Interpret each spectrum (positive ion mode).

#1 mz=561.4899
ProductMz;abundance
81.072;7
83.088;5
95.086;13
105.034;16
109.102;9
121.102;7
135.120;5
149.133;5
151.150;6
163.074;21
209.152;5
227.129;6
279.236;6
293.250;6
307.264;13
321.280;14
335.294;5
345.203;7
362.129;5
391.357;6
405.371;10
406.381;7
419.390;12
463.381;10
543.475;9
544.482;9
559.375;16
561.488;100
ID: Ion formula probably C36H65O4+. Observed at 405 s.
Peak assignments: 561.488 C36H65O4+ (precursor) | 543.475 C36H63O3+ (loss of H2O) | 463.381 C29H51O4+ (loss of C7H14) | 419.390 C28H51O2+ | 405.371 C27H49O2+ | 391.357 C26H47O2+ | 335.294 C22H39O2+ | 321.280 C21H37O2+ | 307.264 C20H35O2+ | 293.250 C19H33O2+ | 279.236 C18H31O2+ | 227.129 C12H19O4+ | 209.152 C13H21O2+ | 163.074 C10H11O2+ | 151.150 C11H19+ | 149.133 C11H17+ | 121.102 C9H13+ | 109.102 C8H13+ | 105.034 C7H5O+ | 95.086 C7H11+ | 83.088 C6H11+ | 81.072 C6H9+

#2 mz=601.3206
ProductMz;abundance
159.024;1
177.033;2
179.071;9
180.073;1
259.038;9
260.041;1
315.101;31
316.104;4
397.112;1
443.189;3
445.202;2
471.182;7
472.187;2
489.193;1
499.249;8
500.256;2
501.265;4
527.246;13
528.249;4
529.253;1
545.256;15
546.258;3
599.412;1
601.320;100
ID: Ion C28H51NaO10P+, likely [M+Na]+ of C28H51O10P; structure open. This scan alone may not settle the call. Observed at 493 s.
Peak assignments: 601.320 C28H51NaO10P+ (precursor) | 545.256 C24H43NaO10P+ (loss of C4H8) | 527.246 C24H41NaO9P+ (loss of C4H10O) | 471.182 C20H33NaO9P+

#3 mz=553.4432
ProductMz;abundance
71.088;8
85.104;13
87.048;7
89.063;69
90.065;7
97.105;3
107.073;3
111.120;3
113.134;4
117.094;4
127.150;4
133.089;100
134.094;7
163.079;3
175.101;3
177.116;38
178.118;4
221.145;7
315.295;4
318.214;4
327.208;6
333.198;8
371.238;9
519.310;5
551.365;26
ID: Ion formula probably C28H61N2O8+. Another ion of the same compound would help confirm this. Observed at 438 s.
Peak assignments: 371.238 C15H35N2O8+ | 71.088 C5H11+

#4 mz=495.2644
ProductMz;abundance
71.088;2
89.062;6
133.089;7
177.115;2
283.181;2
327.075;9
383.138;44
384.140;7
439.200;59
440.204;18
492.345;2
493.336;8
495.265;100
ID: [M+H]+ of C30H39O4P; best candidate, uncertain: tris(4-tert-butylphenyl) phosphate, CC(C)(C)c1ccc(OP(=O)(Oc2ccc(C(C)(C)C)cc2)Oc2ccc(C(C)(C)C)cc2)cc1. Class: Organic phosphoric acids and derivatives. Observed at 479 s.
Possible structures for C30H39O4P [M+H]+ (probability): tris(4-tert-butylphenyl) phosphate, CC(C)(C)c1ccc(OP(=O)(Oc2ccc(C(C)(C)C)cc2)Oc2ccc(C(C)(C)C)cc2)cc1, p=0.64 | Tris(tert-butylphenyl) phosphate, CC(C)(C)c1ccccc1OP(=O)(Oc1ccccc1C(C)(C)C)Oc1ccccc1C(C)(C)C, p=0.04 | tris(3-tert-butylphenyl) phosphate, CC(C)(C)c1cccc(OP(=O)(Oc2cccc(C(C)(C)C)c2)Oc2cccc(C(C)(C)C)c2)c1, p=0.03 | none of these, p=0.29
Peak assignments: 495.265 C30H40O4P+ (precursor) | 439.200 C26H32O4P+ (loss of C4H8) | 383.138 C22H24O4P+ | 327.075 C18H16O4P+

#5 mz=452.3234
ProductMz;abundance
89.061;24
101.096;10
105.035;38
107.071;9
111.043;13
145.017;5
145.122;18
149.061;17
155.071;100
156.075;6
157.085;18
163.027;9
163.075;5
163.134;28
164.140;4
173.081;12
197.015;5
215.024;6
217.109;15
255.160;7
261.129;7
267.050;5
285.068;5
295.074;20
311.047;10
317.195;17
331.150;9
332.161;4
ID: [M+NH4]+ of C22H42O8; best candidate, uncertain: Bis[2-(2-butoxyethoxy)ethyl] hexandioate, CCCCOCCOCCOC(=O)CCCCC(=O)OCCOCCOCCCC. Observed at 401 s.
Possible structures for C22H42O8 [M+NH4]+ (probability): Bis[2-(2-butoxyethoxy)ethyl] hexandioate, CCCCOCCOCCOC(=O)CCCCC(=O)OCCOCCOCCCC, p=0.65 | bis[2-[2-(2-methylpropoxy)ethoxy]ethyl] hexanedioate, CC(C)COCCOCCOC(=O)CCCCC(=O)OCCOCCOCC(C)C, p=0.05 | none of these, p=0.30
Peak assignments: 217.109 C10H17O5+ | 173.081 C8H13O4+ | 163.134 C8H19O3+ | 163.075 C10H11O2+ | 157.085 C8H13O3+ | 155.071 C8H11O3+ | 149.061 C9H9O2+ | 145.122 C8H17O2+ | 111.043 C6H7O2+ | 107.071 C4H11O3+ | 105.035 C7H5O+ | 101.096 C6H13O+ | 89.061 C4H9O2+

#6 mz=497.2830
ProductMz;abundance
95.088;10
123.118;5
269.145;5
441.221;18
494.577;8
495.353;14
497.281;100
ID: Ion formula probably C24H41N4O5S+. This scan alone may not settle the call. Observed at 493 s.

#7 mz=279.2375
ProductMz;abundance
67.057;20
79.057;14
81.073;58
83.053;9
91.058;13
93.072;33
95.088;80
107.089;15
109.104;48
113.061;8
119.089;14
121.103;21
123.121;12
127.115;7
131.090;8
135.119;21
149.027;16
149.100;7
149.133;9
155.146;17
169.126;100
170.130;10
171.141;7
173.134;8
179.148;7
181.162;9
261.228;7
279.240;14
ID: Small ions: 135.119 C10H15+. No formula scored well. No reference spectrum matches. Observed at 422 s.

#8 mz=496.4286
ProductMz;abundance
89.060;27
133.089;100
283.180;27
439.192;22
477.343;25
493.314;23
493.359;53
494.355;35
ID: Ion formula probably C26H58NO7+. This scan alone may not settle the call. Observed at 476 s.

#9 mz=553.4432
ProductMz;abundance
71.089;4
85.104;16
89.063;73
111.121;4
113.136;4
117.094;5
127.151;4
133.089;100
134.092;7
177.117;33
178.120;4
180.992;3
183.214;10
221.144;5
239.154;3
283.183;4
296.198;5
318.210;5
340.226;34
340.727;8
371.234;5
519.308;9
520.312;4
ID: Ion formula probably C28H61N2O8+. Another ion of the same compound would help confirm this. Some main peaks are unassigned, so the spectrum may be mixed. Observed at 450 s.

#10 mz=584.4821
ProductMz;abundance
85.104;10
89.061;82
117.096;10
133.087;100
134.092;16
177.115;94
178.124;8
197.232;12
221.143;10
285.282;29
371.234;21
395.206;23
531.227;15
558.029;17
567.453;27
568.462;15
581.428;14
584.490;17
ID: Ion formula probably C30H66NO9+. This scan alone may not settle the call. Observed at 485 s.
Peak assignments: 567.453 C30H63O9+ (loss of NH3) | 285.282 C18H37O2+ | 178.124 C11H16NO+ | 133.087 C6H13O3+ | 89.061 C4H9O2+

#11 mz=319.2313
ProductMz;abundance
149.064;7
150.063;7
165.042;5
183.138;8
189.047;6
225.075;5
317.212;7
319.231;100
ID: Ion formula probably C20H31O3+. This scan alone may not settle the call. Observed at 425 s.

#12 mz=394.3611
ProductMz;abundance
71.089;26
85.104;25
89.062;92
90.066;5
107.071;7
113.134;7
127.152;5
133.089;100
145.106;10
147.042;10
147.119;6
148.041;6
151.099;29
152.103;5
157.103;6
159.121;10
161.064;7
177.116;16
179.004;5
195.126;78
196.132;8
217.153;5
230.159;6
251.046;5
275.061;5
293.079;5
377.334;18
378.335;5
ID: Mass differences fit NH3 to 377.334. Small ions: 113.134 C8H17+. No formula scored well. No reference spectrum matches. Observed at 453 s.

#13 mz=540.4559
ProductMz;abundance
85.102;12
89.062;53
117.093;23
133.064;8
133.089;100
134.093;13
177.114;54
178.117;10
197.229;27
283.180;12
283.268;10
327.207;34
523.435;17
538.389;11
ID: Ion formula probably C28H62NO8+. This scan alone may not settle the call. Observed at 474 s.
Peak assignments: 197.229 C14H29+ | 133.064 C9H9O+ | 85.102 C6H13+

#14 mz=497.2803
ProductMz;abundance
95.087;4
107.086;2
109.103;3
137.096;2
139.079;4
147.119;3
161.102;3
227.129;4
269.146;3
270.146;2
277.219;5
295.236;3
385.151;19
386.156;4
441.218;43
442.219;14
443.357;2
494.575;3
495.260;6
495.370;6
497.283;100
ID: [M+Na]+ of C28H43O4P; best candidate, uncertain: bis(2,4-ditert-butylphenyl) hydrogen phosphate, CC(C)(C)c1ccc(OP(=O)(O)Oc2ccc(C(C)(C)C)cc2C(C)(C)C)c(C(C)(C)C)c1. Class: Organic phosphoric acids and derivatives. Another ion of the same compound would help confirm this. Observed at 491 s.
Peak assignments: 497.283 C28H43NaO4P+ (precursor) | 441.218 C24H35NaO4P+ (loss of C4H8) | 385.151 C20H27NaO4P+ | 147.119 C11H15+ | 137.096 C9H13O+ | 109.103 C8H13+ | 107.086 C8H11+ | 95.087 C7H11+

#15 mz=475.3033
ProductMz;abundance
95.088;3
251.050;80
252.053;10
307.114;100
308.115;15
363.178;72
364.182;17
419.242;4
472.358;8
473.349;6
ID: Ion C28H44O4P+, likely [M+H]+ of C28H43O4P; structure open. Observed at 491 s.
Possible structures for C28H43O4P [M+H]+ (probability): bis(2,4-ditert-butylphenyl) hydrogen phosphate, CC(C)(C)c1ccc(OP(=O)(O)Oc2ccc(C(C)(C)C)cc2C(C)(C)C)c(C(C)(C)C)c1, p=0.30 | bis(2,6-ditert-butylphenyl) hydrogen phosphate, CC(C)(C)c1cccc(C(C)(C)C)c1OP(=O)(O)Oc1c(C(C)(C)C)cccc1C(C)(C)C, p=0.07 | CC(C)(C)CC(C)(C)c1ccc(OP(=O)(O)Oc2ccc(C(C)(C)CC(C)(C)C)cc2)cc1, p=0.04 | bis(3,5-ditert-butylphenyl) hydrogen phosphate, CC(C)(C)c1cc(OP(=O)(O)Oc2cc(C(C)(C)C)cc(C(C)(C)C)c2)cc(C(C)(C)C)c1, p=0.03 | none of these, p=0.56
Peak assignments: 363.178 C20H28O4P+ | 307.114 C16H20O4P+

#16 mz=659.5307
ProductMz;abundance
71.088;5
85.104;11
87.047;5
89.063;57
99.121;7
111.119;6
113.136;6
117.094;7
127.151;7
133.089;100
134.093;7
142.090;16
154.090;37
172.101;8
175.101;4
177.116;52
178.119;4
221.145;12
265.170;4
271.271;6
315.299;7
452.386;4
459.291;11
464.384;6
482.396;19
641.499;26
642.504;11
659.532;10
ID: Ion formula probably C39H72NaO6+. This spectrum alone may not be enough to confirm it. Some main peaks are unassigned, so the spectrum may be mixed. Observed at 436 s.

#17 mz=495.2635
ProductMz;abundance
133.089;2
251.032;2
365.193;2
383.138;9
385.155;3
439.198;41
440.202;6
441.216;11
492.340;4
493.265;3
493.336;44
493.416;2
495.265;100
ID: Ion formula probably C30H40O4P+. This scan alone may not settle the call. Observed at 485 s.

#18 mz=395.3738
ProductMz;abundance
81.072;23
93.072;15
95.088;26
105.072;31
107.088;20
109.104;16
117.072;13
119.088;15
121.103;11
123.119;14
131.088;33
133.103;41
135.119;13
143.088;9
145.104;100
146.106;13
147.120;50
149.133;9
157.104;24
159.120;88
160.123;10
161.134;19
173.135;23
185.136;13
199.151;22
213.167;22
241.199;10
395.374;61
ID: Small ions: 123.119 C9H15+, 121.103 C9H13+, 109.104 C8H13+, 95.088 C7H11+. No formula scored well. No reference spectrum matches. Observed at 469 s.

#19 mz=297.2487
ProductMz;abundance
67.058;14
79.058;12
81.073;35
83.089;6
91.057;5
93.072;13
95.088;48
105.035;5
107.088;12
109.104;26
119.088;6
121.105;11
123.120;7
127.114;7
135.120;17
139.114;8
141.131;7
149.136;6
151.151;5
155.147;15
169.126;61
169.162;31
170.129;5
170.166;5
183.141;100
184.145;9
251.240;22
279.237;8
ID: Mass differences fit CH2O2 to 251.240. No formula scored well. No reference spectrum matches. Observed at 423 s.

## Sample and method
Organism: Homo sapiens
Mass spectrometer: maXis
Preparation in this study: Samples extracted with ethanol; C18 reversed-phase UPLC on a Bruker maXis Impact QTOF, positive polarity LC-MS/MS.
Material: oral cavity swab
Method: C18 RP-UPLC maXis Impact positive mode
Clinical group: healthy late preterm infant
Keywords: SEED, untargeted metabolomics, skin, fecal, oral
